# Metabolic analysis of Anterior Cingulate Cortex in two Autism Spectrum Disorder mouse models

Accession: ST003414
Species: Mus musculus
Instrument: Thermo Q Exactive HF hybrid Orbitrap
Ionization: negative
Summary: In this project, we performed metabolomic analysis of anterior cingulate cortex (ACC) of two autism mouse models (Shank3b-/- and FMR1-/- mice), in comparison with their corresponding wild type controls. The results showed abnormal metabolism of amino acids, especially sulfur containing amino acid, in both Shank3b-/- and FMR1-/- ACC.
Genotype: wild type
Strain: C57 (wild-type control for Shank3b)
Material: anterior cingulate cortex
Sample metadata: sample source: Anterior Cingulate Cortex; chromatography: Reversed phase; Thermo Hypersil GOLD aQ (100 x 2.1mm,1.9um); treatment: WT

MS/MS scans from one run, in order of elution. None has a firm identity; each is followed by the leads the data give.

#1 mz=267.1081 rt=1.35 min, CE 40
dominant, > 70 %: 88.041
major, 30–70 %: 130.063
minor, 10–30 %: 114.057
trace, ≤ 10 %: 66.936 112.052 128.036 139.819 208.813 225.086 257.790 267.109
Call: No formula scored well. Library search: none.

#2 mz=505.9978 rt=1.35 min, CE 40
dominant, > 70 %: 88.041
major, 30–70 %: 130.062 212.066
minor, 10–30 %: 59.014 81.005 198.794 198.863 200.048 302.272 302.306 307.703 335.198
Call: No formula scored well. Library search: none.

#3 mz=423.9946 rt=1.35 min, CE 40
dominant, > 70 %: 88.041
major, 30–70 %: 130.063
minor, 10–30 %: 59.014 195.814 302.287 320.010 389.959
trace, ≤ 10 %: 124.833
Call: No formula scored well. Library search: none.

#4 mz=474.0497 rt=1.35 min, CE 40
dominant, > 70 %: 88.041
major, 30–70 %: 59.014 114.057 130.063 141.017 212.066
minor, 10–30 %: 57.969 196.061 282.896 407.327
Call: No formula scored well. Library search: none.

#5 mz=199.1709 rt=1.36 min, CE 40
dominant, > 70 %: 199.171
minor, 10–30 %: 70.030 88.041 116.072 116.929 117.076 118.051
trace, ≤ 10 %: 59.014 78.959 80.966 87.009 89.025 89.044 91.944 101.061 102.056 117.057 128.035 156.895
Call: Ion formula probably C12H23O2-.

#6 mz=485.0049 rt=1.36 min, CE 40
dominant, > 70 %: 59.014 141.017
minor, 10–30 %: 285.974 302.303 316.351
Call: Probably not a sample metabolite as such: salt cluster ion, C12H18O12Na4K-. Estimated probability 0.70.

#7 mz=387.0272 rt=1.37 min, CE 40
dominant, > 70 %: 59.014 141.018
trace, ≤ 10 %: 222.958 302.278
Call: Probably not a sample metabolite as such: salt cluster ion, C10H15O10Na4-. Estimated probability 0.82.

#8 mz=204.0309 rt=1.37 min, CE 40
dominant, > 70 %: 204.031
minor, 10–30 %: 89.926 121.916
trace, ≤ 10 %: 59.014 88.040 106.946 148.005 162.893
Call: Likely inorganic or metal-containing ion. Estimated probability 0.65.

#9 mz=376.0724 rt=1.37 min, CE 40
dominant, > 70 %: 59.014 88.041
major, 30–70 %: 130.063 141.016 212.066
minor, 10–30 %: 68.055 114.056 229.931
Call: No formula scored well. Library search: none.

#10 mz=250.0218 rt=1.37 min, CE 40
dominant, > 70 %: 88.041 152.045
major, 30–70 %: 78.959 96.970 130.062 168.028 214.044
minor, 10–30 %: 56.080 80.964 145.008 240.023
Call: Precursor loses HCl to 214.044, H3PO4 to 152.045. No formula scored well. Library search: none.

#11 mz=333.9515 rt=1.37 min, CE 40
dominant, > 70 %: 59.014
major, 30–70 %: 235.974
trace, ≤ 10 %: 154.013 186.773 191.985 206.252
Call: Probably not a sample metabolite as such: salt cluster ion, C6H11NO8PK2-. Estimated probability 0.95.

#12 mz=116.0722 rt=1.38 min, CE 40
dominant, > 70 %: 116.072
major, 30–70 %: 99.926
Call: Ion formula probably C5H10NO2-. This scan alone may not settle the call.

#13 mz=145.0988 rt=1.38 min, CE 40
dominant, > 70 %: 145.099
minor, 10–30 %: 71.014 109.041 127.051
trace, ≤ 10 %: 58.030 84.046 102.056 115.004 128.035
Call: C6H13N2O2-; most likely C6H14N2O2 as [M-H]-. No structure assigned. The spectrum may be mixed.

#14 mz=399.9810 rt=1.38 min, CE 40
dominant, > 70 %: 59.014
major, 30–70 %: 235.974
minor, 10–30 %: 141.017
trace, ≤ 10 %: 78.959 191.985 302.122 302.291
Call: Probably not a sample metabolite as such: salt cluster ion, C8H14NO10PNa2K-. Estimated probability 0.83.

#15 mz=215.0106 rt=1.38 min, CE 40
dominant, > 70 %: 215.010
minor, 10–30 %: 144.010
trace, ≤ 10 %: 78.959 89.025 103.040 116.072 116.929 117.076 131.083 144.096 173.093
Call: Ion formula probably C10H3N2O4-. This scan alone may not settle the call.

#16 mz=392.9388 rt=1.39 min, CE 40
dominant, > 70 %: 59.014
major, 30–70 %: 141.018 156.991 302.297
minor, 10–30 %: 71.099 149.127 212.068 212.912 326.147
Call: Probably not a sample metabolite as such: salt cluster ion, C6H13O11PNaK2-. Estimated probability 0.94.

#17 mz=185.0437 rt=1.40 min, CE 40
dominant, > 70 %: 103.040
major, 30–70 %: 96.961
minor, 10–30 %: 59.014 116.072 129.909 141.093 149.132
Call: No formula scored well. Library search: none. The spectrum may be mixed.

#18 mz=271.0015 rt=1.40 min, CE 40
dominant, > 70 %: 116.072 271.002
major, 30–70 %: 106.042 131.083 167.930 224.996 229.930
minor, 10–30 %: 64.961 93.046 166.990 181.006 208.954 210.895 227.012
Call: Precursor loses CO2 to 227.012, CH2O2 to 224.996. No formula scored well. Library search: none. The spectrum may be mixed.

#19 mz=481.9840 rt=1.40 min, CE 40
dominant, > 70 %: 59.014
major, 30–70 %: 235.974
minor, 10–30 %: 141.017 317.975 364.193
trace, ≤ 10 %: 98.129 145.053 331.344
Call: Probably not a sample metabolite as such: salt cluster ion, C10H17NO12PNa3K-. Estimated probability 0.72.
